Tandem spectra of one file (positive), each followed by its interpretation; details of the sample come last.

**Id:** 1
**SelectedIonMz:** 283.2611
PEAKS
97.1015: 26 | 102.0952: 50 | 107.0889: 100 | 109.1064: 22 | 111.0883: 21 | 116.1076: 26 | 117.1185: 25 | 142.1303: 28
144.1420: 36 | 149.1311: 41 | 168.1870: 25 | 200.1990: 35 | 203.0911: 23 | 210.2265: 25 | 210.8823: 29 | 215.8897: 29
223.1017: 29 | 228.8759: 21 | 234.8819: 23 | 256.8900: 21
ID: Unknown. Elutes at 7.8 min.

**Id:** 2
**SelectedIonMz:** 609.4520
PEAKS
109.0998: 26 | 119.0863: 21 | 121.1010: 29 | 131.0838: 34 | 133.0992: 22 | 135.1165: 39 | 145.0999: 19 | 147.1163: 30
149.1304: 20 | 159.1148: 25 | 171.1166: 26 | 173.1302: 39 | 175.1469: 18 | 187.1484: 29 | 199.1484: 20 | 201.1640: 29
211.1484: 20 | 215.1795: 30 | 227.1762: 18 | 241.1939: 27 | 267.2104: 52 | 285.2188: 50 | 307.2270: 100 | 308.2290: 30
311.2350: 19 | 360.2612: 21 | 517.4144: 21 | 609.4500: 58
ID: Tentative composition C39H61O5+. Elutes at 7.9 min.

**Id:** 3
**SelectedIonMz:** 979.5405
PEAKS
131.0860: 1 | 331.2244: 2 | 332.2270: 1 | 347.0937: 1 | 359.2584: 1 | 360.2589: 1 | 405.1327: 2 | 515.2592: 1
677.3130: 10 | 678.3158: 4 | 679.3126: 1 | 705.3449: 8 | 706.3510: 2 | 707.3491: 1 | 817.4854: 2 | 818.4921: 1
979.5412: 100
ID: Neutral losses: C6H10O5 to 817.4854. Low-mass fragments fit 131.0860 C10H11+. Elutes at 7.9 min.

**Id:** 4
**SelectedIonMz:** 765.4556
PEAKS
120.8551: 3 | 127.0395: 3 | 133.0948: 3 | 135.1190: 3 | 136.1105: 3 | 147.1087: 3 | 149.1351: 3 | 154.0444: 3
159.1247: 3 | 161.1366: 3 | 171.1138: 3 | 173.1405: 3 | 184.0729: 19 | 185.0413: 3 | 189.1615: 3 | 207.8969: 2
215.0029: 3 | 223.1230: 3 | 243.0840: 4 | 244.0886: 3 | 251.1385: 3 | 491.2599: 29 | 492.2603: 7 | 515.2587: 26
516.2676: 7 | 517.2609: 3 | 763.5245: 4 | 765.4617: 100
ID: Low-mass fragments fit 127.0395 C6H7O3+. Elutes at 8.1 min.

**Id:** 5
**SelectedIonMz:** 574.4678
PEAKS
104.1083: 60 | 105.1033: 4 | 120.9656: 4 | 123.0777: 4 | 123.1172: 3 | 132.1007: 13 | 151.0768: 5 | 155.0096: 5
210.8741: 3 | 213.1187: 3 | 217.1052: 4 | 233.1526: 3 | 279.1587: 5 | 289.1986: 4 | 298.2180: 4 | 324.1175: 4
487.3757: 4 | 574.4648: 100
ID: Tentative composition C32H64NO7+. Elutes at 8.1 min.

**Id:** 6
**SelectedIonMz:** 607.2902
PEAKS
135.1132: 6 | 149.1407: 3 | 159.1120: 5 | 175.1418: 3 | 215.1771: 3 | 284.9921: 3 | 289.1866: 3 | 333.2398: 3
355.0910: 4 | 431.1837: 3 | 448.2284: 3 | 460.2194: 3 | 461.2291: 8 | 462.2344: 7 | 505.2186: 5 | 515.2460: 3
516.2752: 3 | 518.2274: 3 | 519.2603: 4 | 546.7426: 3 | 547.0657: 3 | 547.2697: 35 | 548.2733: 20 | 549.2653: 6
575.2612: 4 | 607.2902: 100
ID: Tentative composition C36H39N4O5+. This scan alone may not settle the call. Elutes at 8.2 min.

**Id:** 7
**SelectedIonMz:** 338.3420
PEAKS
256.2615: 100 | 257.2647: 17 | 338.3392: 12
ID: Composition C22H44NO+; not identified further. This scan alone may not settle the call. Elutes at 8.3 min.

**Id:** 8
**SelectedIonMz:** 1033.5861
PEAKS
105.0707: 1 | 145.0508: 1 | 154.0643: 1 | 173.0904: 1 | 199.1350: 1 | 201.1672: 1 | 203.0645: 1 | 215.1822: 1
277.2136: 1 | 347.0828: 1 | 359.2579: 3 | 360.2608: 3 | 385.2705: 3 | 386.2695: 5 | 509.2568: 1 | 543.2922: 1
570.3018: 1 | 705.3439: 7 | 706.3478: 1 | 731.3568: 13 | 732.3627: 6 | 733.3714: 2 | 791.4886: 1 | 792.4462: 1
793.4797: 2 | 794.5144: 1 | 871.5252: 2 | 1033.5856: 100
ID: Low-mass fragments fit 145.0508 C7H5N4+. Elutes at 8.3 min.

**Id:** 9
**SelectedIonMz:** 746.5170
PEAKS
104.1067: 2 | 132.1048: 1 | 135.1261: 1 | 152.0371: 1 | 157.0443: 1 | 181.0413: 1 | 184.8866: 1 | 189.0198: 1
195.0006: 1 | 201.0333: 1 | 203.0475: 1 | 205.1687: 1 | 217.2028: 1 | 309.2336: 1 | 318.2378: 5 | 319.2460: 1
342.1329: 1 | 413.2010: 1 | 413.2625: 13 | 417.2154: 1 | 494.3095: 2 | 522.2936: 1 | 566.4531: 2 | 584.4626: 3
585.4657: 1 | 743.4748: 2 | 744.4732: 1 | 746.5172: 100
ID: A weak lead: HexCer 35:4;O3, C41H73NO9, [M+Na]+. This scan alone may not settle the call. Elutes at 8.4 min.
Peaks:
104.1067 C5H14NO+
494.3095 C25H45NNaO7+
566.4531 C35H61NNaO3+
746.5172 C41H73NNaO9+ (precursor)

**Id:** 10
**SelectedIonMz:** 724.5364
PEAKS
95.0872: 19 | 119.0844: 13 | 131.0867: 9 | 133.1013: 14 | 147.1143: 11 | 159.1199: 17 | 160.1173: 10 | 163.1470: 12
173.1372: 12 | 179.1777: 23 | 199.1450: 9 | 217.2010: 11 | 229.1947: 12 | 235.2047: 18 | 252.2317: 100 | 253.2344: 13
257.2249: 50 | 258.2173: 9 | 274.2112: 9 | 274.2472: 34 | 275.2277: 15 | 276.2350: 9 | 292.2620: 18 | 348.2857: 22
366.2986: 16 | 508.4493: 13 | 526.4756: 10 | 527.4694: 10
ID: Tentative composition C41H74NO9+. Elutes at 8.4 min.

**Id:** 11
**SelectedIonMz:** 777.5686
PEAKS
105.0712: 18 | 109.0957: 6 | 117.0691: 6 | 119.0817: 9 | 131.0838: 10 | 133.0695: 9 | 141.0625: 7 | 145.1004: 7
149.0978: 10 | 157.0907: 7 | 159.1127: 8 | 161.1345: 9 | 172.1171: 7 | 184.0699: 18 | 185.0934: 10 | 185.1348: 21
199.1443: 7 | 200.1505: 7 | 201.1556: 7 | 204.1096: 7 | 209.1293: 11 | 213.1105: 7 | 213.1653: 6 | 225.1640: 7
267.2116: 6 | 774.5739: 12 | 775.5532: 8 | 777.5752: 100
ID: Low-mass fragments fit 159.1127 C7H15N2O2+, 119.0817 C4H11N2O2+. Elutes at 8.5 min.

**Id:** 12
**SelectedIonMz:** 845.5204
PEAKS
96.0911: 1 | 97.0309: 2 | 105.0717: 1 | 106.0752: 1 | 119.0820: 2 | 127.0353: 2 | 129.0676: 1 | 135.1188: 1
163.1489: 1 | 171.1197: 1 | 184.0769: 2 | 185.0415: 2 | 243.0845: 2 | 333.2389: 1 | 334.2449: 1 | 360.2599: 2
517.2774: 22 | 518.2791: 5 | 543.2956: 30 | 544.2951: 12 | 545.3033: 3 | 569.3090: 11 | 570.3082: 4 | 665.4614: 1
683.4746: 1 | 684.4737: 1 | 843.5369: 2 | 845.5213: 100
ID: Tentative composition C49H74NaO10+. This scan alone may not settle the call. Elutes at 8.6 min.
Peaks:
185.0415 C6H10NaO5+
243.0845 C9H16NaO6+
517.2774 C27H42NaO8+
543.2956 C31H43O8+
569.3090 C31H46NaO8+
845.5213 C49H74NaO10+ (precursor)

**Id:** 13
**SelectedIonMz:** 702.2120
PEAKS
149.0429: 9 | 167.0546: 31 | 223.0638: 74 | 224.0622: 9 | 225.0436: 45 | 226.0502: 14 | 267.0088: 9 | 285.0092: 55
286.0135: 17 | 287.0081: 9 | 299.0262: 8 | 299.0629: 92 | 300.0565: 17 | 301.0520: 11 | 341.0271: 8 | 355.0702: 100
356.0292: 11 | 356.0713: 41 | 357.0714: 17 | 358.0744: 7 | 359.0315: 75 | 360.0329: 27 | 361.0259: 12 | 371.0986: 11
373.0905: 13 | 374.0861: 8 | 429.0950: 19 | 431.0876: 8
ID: Likely siloxane background ion. Elutes at 8.7 min.

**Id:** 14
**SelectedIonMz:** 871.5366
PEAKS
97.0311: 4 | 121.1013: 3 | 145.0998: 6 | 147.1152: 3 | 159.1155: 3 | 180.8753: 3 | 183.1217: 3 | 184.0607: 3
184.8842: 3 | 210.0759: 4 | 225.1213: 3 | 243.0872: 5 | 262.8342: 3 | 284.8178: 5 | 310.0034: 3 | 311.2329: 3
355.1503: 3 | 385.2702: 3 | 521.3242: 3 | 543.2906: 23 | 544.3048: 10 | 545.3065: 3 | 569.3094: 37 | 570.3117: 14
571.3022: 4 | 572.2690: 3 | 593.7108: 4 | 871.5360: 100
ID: Low-mass fragments fit 121.1013 C9H13+. Elutes at 8.8 min.

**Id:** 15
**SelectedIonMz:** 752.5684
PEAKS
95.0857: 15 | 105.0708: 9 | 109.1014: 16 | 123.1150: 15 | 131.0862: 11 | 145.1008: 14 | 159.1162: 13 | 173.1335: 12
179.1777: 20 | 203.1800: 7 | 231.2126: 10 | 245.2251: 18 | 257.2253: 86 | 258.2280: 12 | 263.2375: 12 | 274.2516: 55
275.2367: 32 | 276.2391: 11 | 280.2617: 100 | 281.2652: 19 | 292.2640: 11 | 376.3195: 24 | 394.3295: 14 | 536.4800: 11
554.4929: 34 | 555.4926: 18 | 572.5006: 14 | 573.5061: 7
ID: Composition C43H78NO9+; not identified further. Elutes at 8.8 min.

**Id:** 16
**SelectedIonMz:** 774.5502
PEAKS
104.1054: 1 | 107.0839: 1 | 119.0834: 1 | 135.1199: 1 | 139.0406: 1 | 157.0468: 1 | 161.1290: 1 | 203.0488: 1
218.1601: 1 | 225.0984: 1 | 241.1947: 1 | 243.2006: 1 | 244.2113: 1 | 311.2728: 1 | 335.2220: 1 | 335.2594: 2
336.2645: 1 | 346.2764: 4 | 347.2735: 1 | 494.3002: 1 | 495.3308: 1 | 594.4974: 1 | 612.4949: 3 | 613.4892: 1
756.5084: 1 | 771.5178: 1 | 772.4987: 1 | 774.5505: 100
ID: Tentative composition C43H77NNaO9+. Elutes at 8.9 min.

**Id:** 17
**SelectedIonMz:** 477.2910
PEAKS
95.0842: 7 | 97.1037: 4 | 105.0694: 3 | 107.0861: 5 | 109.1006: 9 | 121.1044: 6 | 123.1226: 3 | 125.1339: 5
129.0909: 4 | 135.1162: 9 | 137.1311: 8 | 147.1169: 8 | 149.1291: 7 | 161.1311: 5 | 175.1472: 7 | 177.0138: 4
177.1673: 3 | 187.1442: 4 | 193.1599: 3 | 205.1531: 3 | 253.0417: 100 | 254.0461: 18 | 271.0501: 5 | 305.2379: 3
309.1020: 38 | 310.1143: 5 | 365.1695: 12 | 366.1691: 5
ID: Low-mass fragments fit 149.1291 C6H17N2O2+, 147.1169 C11H15+. Elutes at 8.9 min.

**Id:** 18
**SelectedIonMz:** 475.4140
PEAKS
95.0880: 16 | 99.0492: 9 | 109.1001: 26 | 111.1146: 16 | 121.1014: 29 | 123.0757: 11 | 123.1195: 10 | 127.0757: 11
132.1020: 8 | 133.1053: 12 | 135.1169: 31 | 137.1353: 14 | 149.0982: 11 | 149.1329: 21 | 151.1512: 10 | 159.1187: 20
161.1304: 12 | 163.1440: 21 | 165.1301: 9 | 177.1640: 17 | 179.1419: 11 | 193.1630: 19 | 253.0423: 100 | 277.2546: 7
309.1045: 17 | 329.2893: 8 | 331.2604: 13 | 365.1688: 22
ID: Tentative composition C31H55O3+. Much of the strong signal is not assigned to this ion. Elutes at 8.9 min.

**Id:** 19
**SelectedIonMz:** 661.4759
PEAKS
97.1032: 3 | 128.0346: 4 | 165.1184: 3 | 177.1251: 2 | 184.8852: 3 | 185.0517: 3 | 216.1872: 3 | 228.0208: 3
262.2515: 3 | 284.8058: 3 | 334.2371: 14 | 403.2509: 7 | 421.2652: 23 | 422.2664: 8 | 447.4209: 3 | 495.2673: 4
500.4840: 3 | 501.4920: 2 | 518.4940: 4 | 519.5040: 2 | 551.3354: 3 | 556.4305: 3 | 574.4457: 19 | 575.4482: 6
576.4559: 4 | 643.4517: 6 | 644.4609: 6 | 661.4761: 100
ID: Tentative composition C36H66N2NaO7+. This scan alone may not settle the call. Elutes at 8.9 min.

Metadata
Source given for the study: Coral
MS platform: Q Exactive
Study: Coral Organelles
Tags: Coral, non-targted metabolomics
